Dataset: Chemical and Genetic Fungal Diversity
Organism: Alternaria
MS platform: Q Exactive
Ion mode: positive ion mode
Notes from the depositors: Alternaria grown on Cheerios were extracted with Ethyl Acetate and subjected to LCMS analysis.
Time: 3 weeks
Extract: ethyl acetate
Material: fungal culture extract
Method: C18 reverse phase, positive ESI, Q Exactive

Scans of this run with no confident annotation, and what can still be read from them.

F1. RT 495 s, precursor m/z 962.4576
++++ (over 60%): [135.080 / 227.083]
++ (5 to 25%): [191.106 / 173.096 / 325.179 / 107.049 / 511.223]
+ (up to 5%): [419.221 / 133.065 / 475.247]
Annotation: Small ions: 135.080 C9H11O+, 107.049 C7H7O+. Formula: undetermined. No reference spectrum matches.

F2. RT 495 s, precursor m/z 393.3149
++++ (over 60%): [393.314 [precursor] / 69.070 [C5H9+]]
+++ (25 to 60%): [182.117 / 268.181 [C19H24O+•] / 83.085 [C6H11+]]
++ (5 to 25%): [149.023 / 213.163 [C16H21+] / 57.070 [C4H9+] / 269.188 / 267.174 [C19H23O+]]
Annotation: Composition C28H41O+; not identified further. A better scan would help confirm this.

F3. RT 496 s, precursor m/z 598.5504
++++ (over 60%): [200.164 [C11H22NO2+] / 598.551 [precursor]]
++ (5 to 25%): [382.367 [C24H48NO2+] / 182.154 [C11H20NO+] / 201.168]
Annotation: Tentative composition C35H72N3O4+.

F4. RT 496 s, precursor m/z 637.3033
++++ (over 60%): [581.241 [C29H43O8P2+ (loss of C4H8)] / 337.023 [C11H15O8P2+]]
+++ (25 to 60%): [525.179 [C25H35O8P2+] / 637.303 [precursor] / 393.085 [C15H23O8P2+]]
++ (5 to 25%): [57.070 [C4H9+] / 147.117 [C11H15+] / 582.245 / 469.116 [C21H27O8P2+] / 83.049 [C5H7O+]]
Annotation: Tentative composition C33H51O8P2+.
Candidates for C33H50O8P2 [M+H]+, with the chance of each: CC(C)(C)c1ccc(OP2(=O)OCC3(CO2)COP(=O)(Oc2ccc(C(C)(C)C)cc2C(C)(C)C)OC3)c(C(C)(C)C)c1: 0.47; none of these: 0.53

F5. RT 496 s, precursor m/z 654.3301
++++ (over 60%): [581.241 [C29H43O8P2+ (loss of C4H11N)] / 637.303 [C33H51O8P2+ (loss of NH3)]]
+++ (25 to 60%): [525.179 [C25H35O8P2+] / 337.023 [C11H15O8P2+] / 393.085 [C15H23O8P2+]]
++ (5 to 25%): [638.306 / 582.244 / 57.070 [C4H9+] / 469.117 [C21H27O8P2+] / 147.117 [C11H15+]]
Annotation: Tentatively CC(C)(C)c1ccc(OP2(=O)OCC3(CO2)COP(=O)(Oc2ccc(C(C)(C)C)cc2C(C)(C)C)OC3)c(C(C)(C)C)c1 (C33H50O8P2, [M+NH4]+).
Candidates for C33H50O8P2 [M+NH4]+, with the chance of each: CC(C)(C)c1ccc(OP2(=O)OCC3(CO2)COP(=O)(Oc2ccc(C(C)(C)C)cc2C(C)(C)C)OC3)c(C(C)(C)C)c1: 0.65; none of these: 0.35

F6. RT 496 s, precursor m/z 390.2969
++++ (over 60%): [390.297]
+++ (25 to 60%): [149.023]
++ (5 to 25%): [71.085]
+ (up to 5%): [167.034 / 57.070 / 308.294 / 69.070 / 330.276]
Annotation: Tentative composition C22H41NNaO3+.

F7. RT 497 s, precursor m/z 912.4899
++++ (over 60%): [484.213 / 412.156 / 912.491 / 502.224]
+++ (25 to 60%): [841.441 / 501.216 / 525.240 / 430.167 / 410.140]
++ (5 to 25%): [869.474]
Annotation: Formula: undetermined. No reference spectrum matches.

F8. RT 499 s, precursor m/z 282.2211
++++ (over 60%): [282.221 [precursor]]
++ (5 to 25%): [83.085 [C6H11+] / 69.070 [C5H9+] / 97.101 [C7H13+]]
+ (up to 5%): [134.096 [C9H12N+] / 95.085 [C7H11+] / 247.242 / 57.070 [C4H9+] / 265.252 / 81.070 [C6H9+]]
Annotation: Tentative composition C20H28N+.

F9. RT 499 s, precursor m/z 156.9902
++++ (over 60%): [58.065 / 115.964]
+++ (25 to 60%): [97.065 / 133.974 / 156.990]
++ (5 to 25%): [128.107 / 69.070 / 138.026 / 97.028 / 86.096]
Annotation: Formula: undetermined. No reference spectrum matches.

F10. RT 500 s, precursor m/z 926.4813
++++ (over 60%): [135.080 [C9H11O+] / 191.106 [C12H15O2+]]
++ (5 to 25%): [173.096 [C12H13O+] / 107.049 [C7H7O+] / 325.179 [C21H25O3+] / 161.096 [C11H13O+] / 133.065 [C9H9O+] / 419.220 [C27H31O4+] / 475.246 [C30H35O5+] / 147.080 [C10H11O+]]
Annotation: Tentatively CC(C)(c1ccc(OCC(O)COc2ccc(C(C)(C)c3ccc(OCC4CO4)cc3)cc2)cc1)c1ccc(OCC(O)COc2ccc(C(C)(C)c3ccc(OCC4CO4)cc3)cc2)cc1 (C57H64O10, [M+NH4]+).
Candidates for C57H64O10 [M+NH4]+, with the chance of each: CC(C)(c1ccc(OCC(O)COc2ccc(C(C)(C)c3ccc(OCC4CO4)cc3)cc2)cc1)c1ccc(OCC(O)COc2ccc(C(C)(C)c3ccc(OCC4CO4)cc3)cc2)cc1: 0.65; none of these: 0.35

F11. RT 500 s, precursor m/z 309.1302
++++ (over 60%): [309.130 [precursor]]
++ (5 to 25%): [81.070 [C6H9+] / 95.085 [C7H11+]]
+ (up to 5%): [69.070 [C5H9+] / 93.070 [C7H9+] / 67.054 [C5H7+] / 121.101 / 83.085 [C6H11+] / 109.101 [C8H13+] / 98.060]
Annotation: C14H22NaO6+; most likely C14H22O6 as [M+Na]+. No structure assigned.

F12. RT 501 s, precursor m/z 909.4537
++++ (over 60%): [135.080 [C9H11O+]]
+++ (25 to 60%): [173.096 [C12H13O+] / 133.065 [C9H9O+]]
++ (5 to 25%): [191.106 [C12H15O2+] / 325.179 [C21H25O3+] / 209.117 [C12H17O3+] / 107.049 [C7H7O+] / 285.148 [C18H21O3+] / 105.070 [C8H9+] / 147.080 [C10H11O+]]
Annotation: Tentatively CC(C)(c1ccc(OCC(O)COc2ccc(C(C)(C)c3ccc(OCC4CO4)cc3)cc2)cc1)c1ccc(OCC(O)COc2ccc(C(C)(C)c3ccc(OCC4CO4)cc3)cc2)cc1 (C57H64O10, [M+H]+).
Candidates for C57H64O10 [M+H]+, with the chance of each: CC(C)(c1ccc(OCC(O)COc2ccc(C(C)(C)c3ccc(OCC4CO4)cc3)cc2)cc1)c1ccc(OCC(O)COc2ccc(C(C)(C)c3ccc(OCC4CO4)cc3)cc2)cc1: 0.56; none of these: 0.44

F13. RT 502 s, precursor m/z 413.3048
++++ (over 60%): [413.304 [precursor] / 97.065 [C6H9O+]]
+++ (25 to 60%): [214.107 / 109.065 [C7H9O+] / 182.117]
++ (5 to 25%): [269.189 [C19H25O+] / 173.132 [C13H17+] / 69.070 [C5H9+] / 395.291 / 161.132 [C12H17+]]
Annotation: Tentative composition C27H41O3+.
Candidates for C27H40O3 [M+H]+, with the chance of each: spirost-4-en-3-one, CC1CCC2(OC1)OC1CC3C4CCC5=CC(=O)CCC5(C)C4CCC3(C)C1C2C: 0.44; none of these: 0.56

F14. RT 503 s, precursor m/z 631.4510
++++ (over 60%): [631.452 [precursor]]
++ (5 to 25%): [351.213 [C18H32NaO5+] / 353.229 [C18H34NaO5+] / 95.085 [C7H11+] / 81.070 [C6H9+]]
+ (up to 5%): [309.278 [C20H37O2+] / 195.099 [C9H16NaO3+] / 67.054 [C5H7+] / 109.101 [C8H13+] / 352.217]
Annotation: Tentative composition C36H64NaO7+. A better scan would help confirm this.

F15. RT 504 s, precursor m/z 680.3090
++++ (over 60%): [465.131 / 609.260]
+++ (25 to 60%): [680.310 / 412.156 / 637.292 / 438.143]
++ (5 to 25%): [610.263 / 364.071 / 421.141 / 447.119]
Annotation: Formula: undetermined. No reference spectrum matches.

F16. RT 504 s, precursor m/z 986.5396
++++ (over 60%): [135.080 [C9H11O+]]
+++ (25 to 60%): [191.106 [C12H15O2+]]
++ (5 to 25%): [209.117 [C12H17O3+] / 173.096 [C12H13O+] / 325.179 [C21H25O3+] / 251.164 [C15H23O3+] / 107.049 [C7H7O+] / 133.065 [C9H9O+]]
+ (up to 5%): [493.257 [C30H37O6+]]
Annotation: C60H76NO11+; most likely C60H72O11 as [M+NH4]+. No structure assigned.
Candidates for C60H72O11 [M+NH4]+, with the chance of each: CC(C)OCC(O)COc1ccc(C(C)(C)c2ccc(OCC(O)COc3ccc(C(C)(C)c4ccc(OCC(O)COc5ccc(C(C)(C)c6ccc(OCC7CO7)cc6)cc5)cc4)cc3)cc2)cc1 (in silico): 0.13; none of these: 0.87

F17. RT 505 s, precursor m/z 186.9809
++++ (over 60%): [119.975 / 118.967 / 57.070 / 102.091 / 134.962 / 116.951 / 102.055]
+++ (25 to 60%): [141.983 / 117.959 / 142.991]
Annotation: Precursor loses CO2 to 142.991. Formula: undetermined. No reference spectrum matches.

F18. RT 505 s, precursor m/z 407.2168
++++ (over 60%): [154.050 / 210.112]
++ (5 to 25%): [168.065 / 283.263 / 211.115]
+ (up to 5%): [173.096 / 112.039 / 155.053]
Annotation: Formula candidates: C21H31N2O6+ 0.55. Under C21H31N2O6+: fragments: 210.112 C11H16NO3+, 173.096 C12H13O+, 168.065 C8H10NO3+, 154.050 C7H8NO3+, 112.039 C5H6NO2+. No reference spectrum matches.

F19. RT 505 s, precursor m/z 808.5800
++++ (over 60%): [146.981 [C2H5NaO4P+]]
+++ (25 to 60%): [86.096 [C5H12N+] / 184.073 / 625.514 / 808.581 [precursor]]
++ (5 to 25%): [749.506 [C41H75NaO8P+ (loss of C3H9N)] / 95.085 [C7H11+] / 81.070 [C6H9+] / 603.533 / 67.054 [C5H7+]]
Annotation: Tentative composition C44H84NNaO8P+.

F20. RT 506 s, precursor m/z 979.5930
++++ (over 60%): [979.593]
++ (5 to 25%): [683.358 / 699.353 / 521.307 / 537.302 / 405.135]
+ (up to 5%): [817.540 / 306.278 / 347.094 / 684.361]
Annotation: Precursor loses C6H10O5 to 817.540. Formula: undetermined. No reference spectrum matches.

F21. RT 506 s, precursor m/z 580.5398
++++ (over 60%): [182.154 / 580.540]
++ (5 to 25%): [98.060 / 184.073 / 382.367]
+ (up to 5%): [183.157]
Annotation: Formula candidates: C35H70N3O3+ 0.86. If right, neutral C35H69N3O3, [M+H]+. Under C35H70N3O3+: main product ions: 382.367 C24H48NO2+, 182.154 C11H20NO+, 98.060 C5H8NO+. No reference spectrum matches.

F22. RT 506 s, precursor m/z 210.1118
++++ (over 60%): [154.050 [C7H8NO3+ (loss of C4H8)]]
++ (5 to 25%): [95.085 [C7H11+] / 112.039 [C5H6NO2+ (loss of C6H10O)] / 81.070 [C6H9+] / 168.065 [C8H10NO3+ (loss of C3H6)] / 210.112 [precursor] / 67.054 [C5H7+] / 173.132 / 107.085 [C8H11+] / 109.101 [C8H13+]]
Annotation: C11H16NO3+; most likely C11H15NO3 as [M+H]+. No structure assigned.

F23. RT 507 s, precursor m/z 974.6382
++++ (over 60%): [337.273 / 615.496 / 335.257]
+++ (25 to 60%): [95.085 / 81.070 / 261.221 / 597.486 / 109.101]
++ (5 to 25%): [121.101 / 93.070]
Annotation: Small ions: 109.101 C8H13+, 95.085 C7H11+, 93.070 C7H9+, 81.070 C6H9+. Formula: undetermined. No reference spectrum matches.

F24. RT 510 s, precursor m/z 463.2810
++++ (over 60%): [463.281 [precursor]]
++ (5 to 25%): [303.231 [C20H31O2+] / 355.223 [C21H32NaO3+] / 161.132 [C12H17+] / 445.330 / 285.221 [C20H29O+]]
+ (up to 5%): [271.205 [C19H27O+] / 253.195 [C19H25+] / 356.227 / 304.234]
Annotation: C28H40NaO4+; most likely C28H40O4 as [M+Na]+. No structure assigned.
Candidates for C28H40O4 [M+Na]+, with the chance of each: Jiangxienone, CC(C)C(C)C=CC(C)C1CCC2C(=CC(=O)OC3(C)CCC=CC3=O)C(=O)CCC21C: 0.43; none of these: 0.57

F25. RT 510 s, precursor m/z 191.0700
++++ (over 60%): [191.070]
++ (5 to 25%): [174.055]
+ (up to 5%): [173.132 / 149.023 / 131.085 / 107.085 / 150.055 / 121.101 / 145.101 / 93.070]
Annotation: Reads as calcium adduct ion (CaC5H15N2O3+). A better scan would help confirm this.

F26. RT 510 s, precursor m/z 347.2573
++++ (over 60%): [315.231 [C21H31O2+ (loss of CH4O)] / 69.070 [C5H9+] / 149.132 [C11H17+]]
+++ (25 to 60%): [191.106 [C12H15O2+] / 83.085 [C6H11+] / 107.085 [C8H11+]]
++ (5 to 25%): [95.085 [C7H11+] / 93.070 [C7H9+] / 125.132 [C9H17+] / 219.210 [C16H27+]]
Annotation: C22H35O3+; most likely C22H34O3 as [M+H]+. No structure assigned.
Candidates for C22H34O3 [M+H]+, with the chance of each: Volemolide, COC12CCC3(C)C(CCC3C(C)C=CC(C)C(C)C)C1=CC(=O)O2: 0.43; COC(=O)C1=CC(=O)CCC2(C)C1CCC2C(C)C=CC(C)C(C)C: 0.06; Demethylincisterol A5, CC(=CC(C)C1CCC2C3=CC(=O)OC3(O)CCC21C)C(C)C(C)C: 0.04; none of these: 0.47

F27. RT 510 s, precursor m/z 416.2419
++++ (over 60%): [271.205 [C19H27O+] / 200.091 [C9H14NO4+] / 398.270]
+++ (25 to 60%): [253.195 [C19H25+] / 393.131 / 168.102 [C9H14NO2+]]
++ (5 to 25%): [272.209 / 159.116 [C12H15+] / 156.102 [C8H14NO2+] / 188.055 [C7H10NO5+]]
Annotation: C24H34NO5+; most likely C24H33NO5 as [M+H]+. No structure assigned. A better scan would help confirm this.

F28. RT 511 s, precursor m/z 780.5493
++++ (over 60%): [184.073 [C5H15NO4P+]]
++ (5 to 25%): [86.096 [C5H12N+] / 146.981 / 780.549 [precursor]]
+ (up to 5%): [597.486 / 125.000 [C2H6O4P+]]
Annotation: Probably PC 36:5, C44H78NO8P, as [M+H]+.

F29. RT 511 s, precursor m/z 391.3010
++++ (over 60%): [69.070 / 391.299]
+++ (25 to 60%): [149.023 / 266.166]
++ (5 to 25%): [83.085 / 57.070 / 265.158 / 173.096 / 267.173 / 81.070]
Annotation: Small ions: 83.085 C6H11+, 81.070 C6H9+, 69.070 C5H9+, 57.070 C4H9+. Formula: undetermined. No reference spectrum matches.

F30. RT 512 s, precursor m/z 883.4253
++++ (over 60%): [883.425 [precursor]]
++ (5 to 25%): [127.039 [C6H7O3+] / 99.080 [C6H11O+] / 71.085 [C5H11+] / 109.028 [C6H5O2+] / 767.344 [C36H56NaO16+] / 823.404]
+ (up to 5%): [187.060 [C8H11O5+] / 81.033 [C5H5O+] / 169.049 [C8H9O4+]]
Annotation: C42H68NaO18+; most likely C42H68O18 as [M+Na]+. No structure assigned.

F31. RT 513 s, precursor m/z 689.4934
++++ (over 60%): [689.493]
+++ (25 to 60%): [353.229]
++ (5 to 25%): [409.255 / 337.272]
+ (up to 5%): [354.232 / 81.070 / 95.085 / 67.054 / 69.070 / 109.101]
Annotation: Small ions: 95.085 C7H11+, 81.070 C6H9+. Formula: undetermined. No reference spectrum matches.

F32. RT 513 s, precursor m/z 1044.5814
++++ (over 60%): [135.080 [C9H11O+]]
+++ (25 to 60%): [191.106 [C12H15O2+] / 173.096 [C12H13O+]]
++ (5 to 25%): [325.179 [C21H25O3+] / 107.049 [C7H7O+] / 309.205 [C18H29O4+] / 133.065 [C9H9O+] / 457.236 [C30H33O4+]]
+ (up to 5%): [741.376 [C48H53O7+] / 147.080 [C10H11O+]]
Annotation: C63H82NO12+; most likely C63H78O12 as [M+NH4]+. No structure assigned.

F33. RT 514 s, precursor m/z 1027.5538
++++ (over 60%): [135.080 [C9H11O+]]
+++ (25 to 60%): [173.096 [C12H13O+]]
++ (5 to 25%): [325.179 [C21H25O3+] / 191.106 [C12H15O2+] / 133.065 [C9H9O+] / 107.049 [C7H7O+] / 285.148 [C18H21O3+] / 309.205 [C18H29O4+] / 457.236 [C30H33O4+]]
+ (up to 5%): [105.070 [C8H9+]]
Annotation: Tentative composition C63H79O12+.

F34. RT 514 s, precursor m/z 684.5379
++++ (over 60%): [337.273 [C21H37O3+]]
+++ (25 to 60%): [229.143 [C12H21O4+] / 81.070 [C6H9+] / 109.101 [C8H13+] / 491.372 / 67.054 [C5H7+] / 531.403 / 95.085 [C7H11+]]
++ (5 to 25%): [269.174 [C15H25O4+] / 93.070 [C7H9+]]
Annotation: Tentative composition C39H74NO8+. A better scan would help confirm this.
